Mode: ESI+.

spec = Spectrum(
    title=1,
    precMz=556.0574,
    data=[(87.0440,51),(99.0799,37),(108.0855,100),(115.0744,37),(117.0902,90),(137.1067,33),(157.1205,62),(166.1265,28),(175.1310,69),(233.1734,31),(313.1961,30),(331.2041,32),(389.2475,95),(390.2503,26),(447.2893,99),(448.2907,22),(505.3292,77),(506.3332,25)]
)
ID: Fragments with one fitting formula: 137.1067 C8H13N2+, 87.0440 C4H7O2+. tR 625 s.

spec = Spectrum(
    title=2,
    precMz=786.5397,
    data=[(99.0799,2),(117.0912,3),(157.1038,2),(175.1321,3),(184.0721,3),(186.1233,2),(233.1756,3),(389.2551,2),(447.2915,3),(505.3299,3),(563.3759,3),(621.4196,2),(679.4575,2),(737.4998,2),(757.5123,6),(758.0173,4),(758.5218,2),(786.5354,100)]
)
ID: Not annotated. tR 598 s.

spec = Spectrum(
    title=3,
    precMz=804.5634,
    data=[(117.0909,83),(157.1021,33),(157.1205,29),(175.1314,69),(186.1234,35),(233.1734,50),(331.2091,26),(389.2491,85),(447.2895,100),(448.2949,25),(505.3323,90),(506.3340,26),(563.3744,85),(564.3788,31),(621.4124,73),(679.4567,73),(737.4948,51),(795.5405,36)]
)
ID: Fragments with one fitting formula: 157.1021 C12H13+. tR 610 s.

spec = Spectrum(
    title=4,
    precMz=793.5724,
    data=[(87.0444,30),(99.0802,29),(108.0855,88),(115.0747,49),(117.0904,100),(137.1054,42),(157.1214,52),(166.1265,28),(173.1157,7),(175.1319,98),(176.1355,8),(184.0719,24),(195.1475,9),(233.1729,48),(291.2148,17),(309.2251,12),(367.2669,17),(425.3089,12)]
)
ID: Best ion formula, uncertain: C44H83NaO8P+. This ion alone may not settle the call. tR 613 s.

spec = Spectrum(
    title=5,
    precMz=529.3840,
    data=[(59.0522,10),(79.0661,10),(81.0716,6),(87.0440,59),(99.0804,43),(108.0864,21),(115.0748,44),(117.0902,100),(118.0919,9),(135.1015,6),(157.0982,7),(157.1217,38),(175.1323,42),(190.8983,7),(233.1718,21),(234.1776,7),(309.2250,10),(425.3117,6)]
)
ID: Fragments with one fitting formula: 135.1015 C6H15O3+, 87.0440 C4H7O2+. tR 619 s.

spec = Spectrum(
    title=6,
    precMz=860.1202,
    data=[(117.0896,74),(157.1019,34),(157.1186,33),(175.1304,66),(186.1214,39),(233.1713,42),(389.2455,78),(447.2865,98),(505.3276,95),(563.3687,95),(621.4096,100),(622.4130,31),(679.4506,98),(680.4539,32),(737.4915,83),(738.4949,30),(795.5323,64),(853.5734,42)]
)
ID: Fragments with one fitting formula: 157.1019 C12H13+. tR 642 s.

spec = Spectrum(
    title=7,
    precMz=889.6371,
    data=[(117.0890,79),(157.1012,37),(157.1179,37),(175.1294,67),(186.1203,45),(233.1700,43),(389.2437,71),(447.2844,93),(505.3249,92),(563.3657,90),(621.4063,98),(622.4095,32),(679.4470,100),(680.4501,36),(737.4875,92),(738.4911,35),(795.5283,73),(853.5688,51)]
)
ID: Fragments with one fitting formula: 157.1012 C12H13+. tR 653 s.

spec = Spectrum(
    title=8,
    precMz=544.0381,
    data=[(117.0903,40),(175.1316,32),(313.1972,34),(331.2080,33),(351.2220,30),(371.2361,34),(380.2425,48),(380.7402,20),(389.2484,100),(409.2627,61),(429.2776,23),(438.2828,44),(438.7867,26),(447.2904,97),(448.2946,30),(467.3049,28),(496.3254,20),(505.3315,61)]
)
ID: Unknown. tR 618 s.

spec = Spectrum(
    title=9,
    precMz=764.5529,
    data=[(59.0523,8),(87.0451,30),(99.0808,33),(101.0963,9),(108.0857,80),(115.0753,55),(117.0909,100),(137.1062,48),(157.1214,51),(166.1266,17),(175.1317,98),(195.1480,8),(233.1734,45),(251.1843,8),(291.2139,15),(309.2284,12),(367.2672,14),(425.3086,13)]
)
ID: Fragments with one fitting formula: 99.0808 C6H11O+, 87.0451 C4H7O2+. tR 600 s.

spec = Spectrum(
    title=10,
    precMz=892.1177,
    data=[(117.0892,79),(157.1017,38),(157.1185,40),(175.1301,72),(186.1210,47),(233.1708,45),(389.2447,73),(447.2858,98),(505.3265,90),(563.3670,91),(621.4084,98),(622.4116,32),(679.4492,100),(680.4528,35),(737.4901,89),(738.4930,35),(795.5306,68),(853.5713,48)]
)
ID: Fragments with one fitting formula: 157.1017 C12H13+. tR 650 s.

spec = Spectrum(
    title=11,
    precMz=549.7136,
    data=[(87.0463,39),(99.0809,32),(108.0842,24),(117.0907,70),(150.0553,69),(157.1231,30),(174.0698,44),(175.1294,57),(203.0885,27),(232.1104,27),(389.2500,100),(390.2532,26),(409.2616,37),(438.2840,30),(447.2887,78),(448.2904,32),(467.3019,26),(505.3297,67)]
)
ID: Fragments with one fitting formula: 157.1231 C9H17O2+, 99.0809 C6H11O+. tR 622 s.

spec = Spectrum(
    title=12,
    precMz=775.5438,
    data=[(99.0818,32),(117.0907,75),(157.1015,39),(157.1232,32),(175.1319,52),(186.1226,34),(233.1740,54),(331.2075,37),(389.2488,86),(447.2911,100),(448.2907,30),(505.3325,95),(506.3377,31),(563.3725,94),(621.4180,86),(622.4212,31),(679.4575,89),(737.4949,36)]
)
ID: Fragments with one fitting formula: 157.1232 C9H17O2+, 157.1015 C12H13+. tR 598 s.

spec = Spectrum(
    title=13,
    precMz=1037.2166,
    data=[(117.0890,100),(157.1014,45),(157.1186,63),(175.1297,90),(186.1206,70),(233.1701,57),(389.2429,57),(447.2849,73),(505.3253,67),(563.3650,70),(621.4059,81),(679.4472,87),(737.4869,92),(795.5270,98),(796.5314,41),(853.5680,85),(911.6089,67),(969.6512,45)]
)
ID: Fragments with one fitting formula: 157.1014 C12H13+. tR 727 s.

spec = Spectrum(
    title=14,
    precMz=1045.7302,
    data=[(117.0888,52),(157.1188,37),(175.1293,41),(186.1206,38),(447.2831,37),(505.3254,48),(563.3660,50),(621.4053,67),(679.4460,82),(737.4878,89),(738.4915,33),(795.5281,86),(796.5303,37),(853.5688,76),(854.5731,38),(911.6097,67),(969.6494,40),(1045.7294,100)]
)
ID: Unknown. tR 725 s.

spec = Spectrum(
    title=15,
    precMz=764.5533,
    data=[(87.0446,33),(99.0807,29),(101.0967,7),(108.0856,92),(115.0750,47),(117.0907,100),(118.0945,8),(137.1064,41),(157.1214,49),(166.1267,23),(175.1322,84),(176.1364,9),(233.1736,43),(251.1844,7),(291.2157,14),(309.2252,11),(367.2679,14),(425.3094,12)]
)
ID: Fragments with one fitting formula: 101.0967 C6H13O+, 87.0446 C4H7O2+. tR 603 s.

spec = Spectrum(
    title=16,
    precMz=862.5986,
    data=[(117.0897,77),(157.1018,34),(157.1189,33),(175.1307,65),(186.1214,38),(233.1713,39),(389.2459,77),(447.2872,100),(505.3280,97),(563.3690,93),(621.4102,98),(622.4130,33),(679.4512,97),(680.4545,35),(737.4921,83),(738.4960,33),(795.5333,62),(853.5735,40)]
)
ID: Fragments with one fitting formula: 157.1018 C12H13+. tR 640 s.

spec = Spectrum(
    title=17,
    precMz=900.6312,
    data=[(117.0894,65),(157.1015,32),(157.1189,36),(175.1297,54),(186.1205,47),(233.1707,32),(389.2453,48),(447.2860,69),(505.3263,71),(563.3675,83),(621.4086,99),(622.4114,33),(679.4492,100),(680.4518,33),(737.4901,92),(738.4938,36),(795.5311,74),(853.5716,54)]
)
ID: Fragments with one fitting formula: 157.1015 C12H13+. tR 651 s.

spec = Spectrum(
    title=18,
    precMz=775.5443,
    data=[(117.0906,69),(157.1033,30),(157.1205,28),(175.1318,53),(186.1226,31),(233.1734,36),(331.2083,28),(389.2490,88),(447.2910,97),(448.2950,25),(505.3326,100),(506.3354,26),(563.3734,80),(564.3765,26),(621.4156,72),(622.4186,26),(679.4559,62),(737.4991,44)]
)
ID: Unassigned. tR 601 s.

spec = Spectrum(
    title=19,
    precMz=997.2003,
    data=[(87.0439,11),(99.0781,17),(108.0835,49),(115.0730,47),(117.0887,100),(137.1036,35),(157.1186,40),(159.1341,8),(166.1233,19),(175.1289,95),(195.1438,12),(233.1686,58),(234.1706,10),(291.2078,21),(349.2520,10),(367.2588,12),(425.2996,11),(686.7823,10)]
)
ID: Fragments with one fitting formula: 166.1233 C10H16NO+, 87.0439 C4H7O2+. tR 717 s.

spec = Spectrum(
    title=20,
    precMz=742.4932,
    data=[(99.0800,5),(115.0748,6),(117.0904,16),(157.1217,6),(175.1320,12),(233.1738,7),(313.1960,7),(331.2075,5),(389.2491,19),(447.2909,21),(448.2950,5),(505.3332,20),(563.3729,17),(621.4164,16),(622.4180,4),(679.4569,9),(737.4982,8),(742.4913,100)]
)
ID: Unassigned. tR 599 s.

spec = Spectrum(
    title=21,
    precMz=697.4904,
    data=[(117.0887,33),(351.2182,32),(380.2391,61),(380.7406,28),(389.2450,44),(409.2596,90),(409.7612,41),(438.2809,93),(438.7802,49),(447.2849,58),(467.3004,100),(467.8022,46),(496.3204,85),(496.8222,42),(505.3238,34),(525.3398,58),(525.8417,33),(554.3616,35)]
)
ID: Unknown. tR 730 s.

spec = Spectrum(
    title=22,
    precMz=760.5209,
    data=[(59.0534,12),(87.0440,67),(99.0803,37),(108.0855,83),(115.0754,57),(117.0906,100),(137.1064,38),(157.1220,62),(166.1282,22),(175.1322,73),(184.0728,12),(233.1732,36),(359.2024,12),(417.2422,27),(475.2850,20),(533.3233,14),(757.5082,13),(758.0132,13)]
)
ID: Fragments with one fitting formula: 87.0440 C4H7O2+. tR 610 s.

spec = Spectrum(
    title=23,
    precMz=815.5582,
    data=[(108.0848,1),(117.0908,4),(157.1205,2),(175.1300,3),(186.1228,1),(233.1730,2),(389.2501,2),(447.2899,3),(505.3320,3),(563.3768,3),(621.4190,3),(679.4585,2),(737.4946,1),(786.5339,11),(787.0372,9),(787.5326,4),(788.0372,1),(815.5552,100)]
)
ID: Unassigned. tR 609 s.

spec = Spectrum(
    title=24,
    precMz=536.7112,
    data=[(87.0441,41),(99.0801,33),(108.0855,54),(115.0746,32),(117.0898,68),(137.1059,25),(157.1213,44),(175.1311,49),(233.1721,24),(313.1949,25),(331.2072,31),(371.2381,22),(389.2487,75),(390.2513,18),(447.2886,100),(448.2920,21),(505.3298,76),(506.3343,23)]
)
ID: Fragments with one fitting formula: 87.0441 C4H7O2+. tR 617 s.

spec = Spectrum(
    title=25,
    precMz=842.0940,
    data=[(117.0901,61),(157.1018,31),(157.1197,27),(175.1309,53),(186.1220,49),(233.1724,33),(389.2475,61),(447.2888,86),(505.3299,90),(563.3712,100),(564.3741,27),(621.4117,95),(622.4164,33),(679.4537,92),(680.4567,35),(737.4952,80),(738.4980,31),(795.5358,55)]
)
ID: Fragments with one fitting formula: 157.1018 C12H13+. tR 628 s.

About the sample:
Source given for the study: food fermentation metagenome
Mass spectrometer: maXis
Preparation in this study: Standard ethanol extraction; C18 reversed-phase UHPLC, Bruker maXis Impact QTOF, positive polarity LC-MS/MS.
Food category: Yeast
Extract: ethanol
Material: European Ale Yeast
Method: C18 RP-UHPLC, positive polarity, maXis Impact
Project: GFOP - Food - Plate18 fermentedLQ
